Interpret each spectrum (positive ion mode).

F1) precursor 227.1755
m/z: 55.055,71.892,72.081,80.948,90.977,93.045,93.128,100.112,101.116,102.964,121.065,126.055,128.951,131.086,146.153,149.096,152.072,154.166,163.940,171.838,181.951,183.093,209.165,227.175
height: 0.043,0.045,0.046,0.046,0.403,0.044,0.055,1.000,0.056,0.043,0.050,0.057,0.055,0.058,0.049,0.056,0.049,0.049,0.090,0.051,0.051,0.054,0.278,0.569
assignment: C4H7+ (C8H16N2O2 lost),-,C4H10N+ (C8H13NO2 lost),-,-,C5H5N2+ (C7H18O2 lost),-,C6H14N+ (C6H9NO2 lost),-,-,C8H9O+ (C4H14N2O lost),C6H8NO2+ (C6H15N lost),-,C10H11+ (C2H12N2O2 lost),-,C10H13O+ (C2H10N2O lost),-,-,-,-,-,-,C12H21N2O+ (H2O lost),precursor
Annotation: Ion formula probably C12H23N2O2+. RT = 91 s.
Structure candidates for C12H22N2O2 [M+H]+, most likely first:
  1,8-diazacyclotetradecane-2,7-dione, O=C1CCCCC(=O)NCCCCCCN1 (0.24)
  other (0.76)

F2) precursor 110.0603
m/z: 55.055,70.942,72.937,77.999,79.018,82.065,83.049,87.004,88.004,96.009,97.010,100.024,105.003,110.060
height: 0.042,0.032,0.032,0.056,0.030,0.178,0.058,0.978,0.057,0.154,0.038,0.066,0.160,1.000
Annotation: Ion formula probably C6H8NO+. This scan alone may not settle the call. Some main peaks are unassigned, so the spectrum may be mixed. RT = 90 s

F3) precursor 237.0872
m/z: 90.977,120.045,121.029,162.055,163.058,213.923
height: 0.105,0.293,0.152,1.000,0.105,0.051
assignment: -,C7H6NO+ (C4H7NO3 lost),C7H5O2+ (C4H8N2O2 lost),C9H8NO2+ (*C(=O)c1ccc(NC(C)=O)cc1),-,-
Annotation: Likely 2-[(4-acetamidobenzoyl)amino]acetic acid, CC(=O)Nc1ccc(C(=O)NCC(=O)O)cc1 (C11H12N2O4, [M+H]+). Likely class: Benzene and substituted derivatives. RT = 85 s.
Structure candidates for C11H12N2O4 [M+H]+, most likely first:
  2-[(4-acetamidobenzoyl)amino]acetic acid, CC(=O)Nc1ccc(C(=O)NCC(=O)O)cc1 (0.70)
  other (0.30)

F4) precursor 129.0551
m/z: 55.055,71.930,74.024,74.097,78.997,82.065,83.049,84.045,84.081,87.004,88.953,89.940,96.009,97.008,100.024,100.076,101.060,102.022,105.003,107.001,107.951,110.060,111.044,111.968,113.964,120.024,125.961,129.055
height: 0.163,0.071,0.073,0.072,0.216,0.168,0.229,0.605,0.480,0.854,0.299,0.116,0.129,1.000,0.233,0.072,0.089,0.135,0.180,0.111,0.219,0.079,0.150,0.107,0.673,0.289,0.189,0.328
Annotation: Losses from the precursor: H2O to 111.044, CH2O2 to 83.049, C2H2O3 to 55.055. Small ions: 111.044 C6H7O2+, 101.060 C5H9O2+, 84.045 C4H6NO+, 83.049 C5H7O+, 74.024 C2H4NO2+, 55.055 C4H7+. No formula scored well. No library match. RT = 83 s

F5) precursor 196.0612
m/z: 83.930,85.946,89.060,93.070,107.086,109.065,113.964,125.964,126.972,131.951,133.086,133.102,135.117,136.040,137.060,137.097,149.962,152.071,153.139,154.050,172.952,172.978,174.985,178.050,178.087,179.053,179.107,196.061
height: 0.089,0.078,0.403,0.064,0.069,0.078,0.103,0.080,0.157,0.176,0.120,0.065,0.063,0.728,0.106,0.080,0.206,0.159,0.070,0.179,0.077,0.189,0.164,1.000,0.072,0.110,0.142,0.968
assignment: -,-,-,C7H9+ (C2HNO4 lost),-,C7H9O+ (C2HNO3 lost),-,-,-,-,-,-,-,C7H6NO2+ (C2H4O2 lost),C8H9O2+ (CHNO2 lost),-,-,C8H10NO2+ (CO2 lost),-,C7H8NO3+ (C2H2O lost),-,-,-,C9H8NO3+ (H2O lost),-,-,-,precursor
Annotation: Likely N-Acetyl Mesalazine, CC(=O)Nc1ccc(O)c(C(=O)O)c1 (C9H9NO4, [M+H]+). Likely class: Benzene and substituted derivatives. RT = 84 s.
Structure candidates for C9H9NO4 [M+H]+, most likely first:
  N-Acetyl Mesalazine, CC(=O)Nc1ccc(O)c(C(=O)O)c1 (0.89)
  other (0.11)

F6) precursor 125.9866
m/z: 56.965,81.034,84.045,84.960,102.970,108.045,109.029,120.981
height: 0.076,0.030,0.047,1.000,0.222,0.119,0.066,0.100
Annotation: Likely calcium adduct ion: CaC3H4NO2+. RT = 97 s

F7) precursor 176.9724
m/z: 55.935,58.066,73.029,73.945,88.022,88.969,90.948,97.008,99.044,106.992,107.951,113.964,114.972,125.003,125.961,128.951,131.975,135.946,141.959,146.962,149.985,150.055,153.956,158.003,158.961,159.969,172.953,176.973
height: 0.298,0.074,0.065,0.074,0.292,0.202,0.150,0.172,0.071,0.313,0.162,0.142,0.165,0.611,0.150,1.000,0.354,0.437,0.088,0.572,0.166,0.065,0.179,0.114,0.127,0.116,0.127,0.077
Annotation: Reads as inorganic or metal-containing ion. RT = 85 s

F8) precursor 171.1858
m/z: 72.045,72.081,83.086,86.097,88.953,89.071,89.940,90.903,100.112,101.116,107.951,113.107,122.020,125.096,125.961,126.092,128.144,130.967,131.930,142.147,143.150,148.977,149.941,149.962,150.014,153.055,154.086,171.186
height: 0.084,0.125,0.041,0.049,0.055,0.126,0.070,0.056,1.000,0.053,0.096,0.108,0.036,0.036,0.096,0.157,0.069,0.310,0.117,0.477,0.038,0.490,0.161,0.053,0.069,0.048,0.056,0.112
assignment: -,C4H10N+ (C6H13N lost),C6H11+ (C4H12N2 lost),C5H12N+ (C5H11N lost),-,-,-,-,C6H14N+ (C4H9N lost),-,-,C6H13N2+ (C4H10 lost),-,-,-,-,C8H18N+ (C2H5N lost),-,-,-,-,-,-,-,-,-,-,precursor
Annotation: Likely formula C10H22N2 ([M+H]+, ion C10H23N2+). RT = 96 s.
Structure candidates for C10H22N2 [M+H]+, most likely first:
  N,N,N',N'-tetraethylethene-1,2-diamine, CCN(C=CN(CC)CC)CC (0.17)
  other (0.83)

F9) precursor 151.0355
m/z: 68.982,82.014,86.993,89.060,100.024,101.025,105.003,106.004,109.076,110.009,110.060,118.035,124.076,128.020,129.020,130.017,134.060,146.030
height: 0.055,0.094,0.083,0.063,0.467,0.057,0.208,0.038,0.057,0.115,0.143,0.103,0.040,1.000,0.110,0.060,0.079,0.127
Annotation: Likely magnesium adduct ion: MgC5H7N2O2+. RT = 92 s

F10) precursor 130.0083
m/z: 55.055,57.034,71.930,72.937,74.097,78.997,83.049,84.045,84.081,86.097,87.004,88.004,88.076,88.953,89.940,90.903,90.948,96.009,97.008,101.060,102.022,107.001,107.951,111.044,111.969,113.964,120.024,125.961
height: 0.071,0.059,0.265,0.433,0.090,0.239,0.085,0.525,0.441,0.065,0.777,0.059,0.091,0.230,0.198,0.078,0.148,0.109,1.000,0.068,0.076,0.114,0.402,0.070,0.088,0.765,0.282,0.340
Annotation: Small ions: 57.034 C3H5O+. No formula scored well. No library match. RT = 99 s

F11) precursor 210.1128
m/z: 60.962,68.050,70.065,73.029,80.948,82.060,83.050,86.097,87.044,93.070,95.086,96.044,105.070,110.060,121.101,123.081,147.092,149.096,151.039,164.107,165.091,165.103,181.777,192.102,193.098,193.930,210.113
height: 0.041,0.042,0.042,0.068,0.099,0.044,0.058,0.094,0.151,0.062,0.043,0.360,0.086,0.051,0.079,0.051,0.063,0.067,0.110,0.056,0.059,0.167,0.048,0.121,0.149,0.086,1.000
assignment: -,C4H6N+ (C7H10O3 lost),C4H8N+ (C7H8O3 lost),C3H5O2+ (C8H11NO lost),-,-,C5H7O+ (C6H9NO2 lost),C5H12N+ (C6H4O3 lost),C4H7O2+ (C7H9NO lost),C7H9+ (C4H7NO3 lost),C7H11+ (C4H5NO3 lost),C5H6NO+ (C6H10O2 lost),C8H9+ (C3H7NO3 lost),C6H8NO+ (C5H8O2 lost),C9H13+ (C2H3NO3 lost),C8H11O+ (C3H5NO2 lost),-,C10H13O+ (CH3NO2 lost),C8H7O3+ (C3H9N lost),C10H14NO+ (CH2O2 lost),C10H13O2+ (CH3NO lost),-,-,C11H14NO2+ (H2O lost),-,-,precursor
Annotation: Likely formula C11H15NO3 ([M+H]+, ion C11H16NO3+). RT = 92 s.
Structure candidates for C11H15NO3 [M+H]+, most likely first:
  CN1C(=O)C2(C)C3CCC(O3)C2(C)C1=O (0.21)
  CC12C(=O)C(N)C(=O)C1(C)C1CCC2O1 (0.07)
  CC12OC3NC4OC(C)(O1)C1C4CC3C12 (0.06)
  CC1=CC(CO)C2C(=O)NC(=O)C2C1C (0.04)
  other (0.62)

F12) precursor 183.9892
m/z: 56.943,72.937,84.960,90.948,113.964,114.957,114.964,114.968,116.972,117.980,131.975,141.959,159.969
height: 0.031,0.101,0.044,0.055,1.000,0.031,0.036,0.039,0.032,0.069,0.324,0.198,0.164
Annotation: Reads as inorganic or metal-containing ion. RT = 100 s

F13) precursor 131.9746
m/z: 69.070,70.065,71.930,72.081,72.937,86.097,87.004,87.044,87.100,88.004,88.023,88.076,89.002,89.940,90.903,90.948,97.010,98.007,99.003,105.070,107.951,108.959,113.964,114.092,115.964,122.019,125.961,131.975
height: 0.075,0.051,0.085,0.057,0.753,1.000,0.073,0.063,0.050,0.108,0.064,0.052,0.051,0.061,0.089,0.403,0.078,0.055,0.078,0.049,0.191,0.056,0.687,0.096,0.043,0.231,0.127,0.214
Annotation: Likely iron adduct ion: FeC2H6NO2+. RT = 90 s

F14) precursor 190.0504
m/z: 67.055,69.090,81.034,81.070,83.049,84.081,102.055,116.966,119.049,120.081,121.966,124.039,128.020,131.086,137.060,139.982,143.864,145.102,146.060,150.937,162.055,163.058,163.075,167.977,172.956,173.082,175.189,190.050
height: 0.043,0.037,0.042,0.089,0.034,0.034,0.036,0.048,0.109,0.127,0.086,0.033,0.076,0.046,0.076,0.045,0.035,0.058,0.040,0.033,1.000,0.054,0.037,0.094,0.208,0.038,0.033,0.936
assignment: -,-,C5H5O+ (C5H3NO2 lost),-,-,-,-,-,C8H7O+ (C2HNO2 lost),-,-,-,-,-,-,-,-,-,C9H8NO+ (CO2 lost),-,C9H8NO2+ (CO lost),-,-,-,-,-,-,precursor
Annotation: Ion formula probably C10H8NO3+. RT = 88 s.
Structure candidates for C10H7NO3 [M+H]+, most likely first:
  Kynurenic acid, O=C(O)c1cc(=O)c2ccccc2[nH]1 (0.35)
  other (0.65)

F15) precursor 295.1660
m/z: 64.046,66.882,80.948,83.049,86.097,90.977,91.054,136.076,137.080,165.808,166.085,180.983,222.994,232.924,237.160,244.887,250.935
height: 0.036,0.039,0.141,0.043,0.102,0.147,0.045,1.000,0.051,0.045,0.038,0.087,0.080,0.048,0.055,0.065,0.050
assignment: -,-,-,C5H7O+,C5H12N+,-,C7H7+,C8H10NO+ (C7H13NO3 lost),-,-,-,-,-,-,C13H21N2O2+ (C2H2O2 lost),-,-
Annotation: Likely H-Tyr-Ile-OH, CCC(C)C(NC(=O)C(N)Cc1ccc(O)cc1)C(=O)O or a close isomer (C15H22N2O4, [M+H]+). Likely class: Carboxylic acids and derivatives. RT = 92 s

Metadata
Organism: Homo sapiens
Mass spectrometer: Q Exactive
Preparation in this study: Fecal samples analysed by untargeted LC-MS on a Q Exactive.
Material: feces
Clinical group: inflammatory bowel disease
Title: IBD Stool Samples Metabolomics
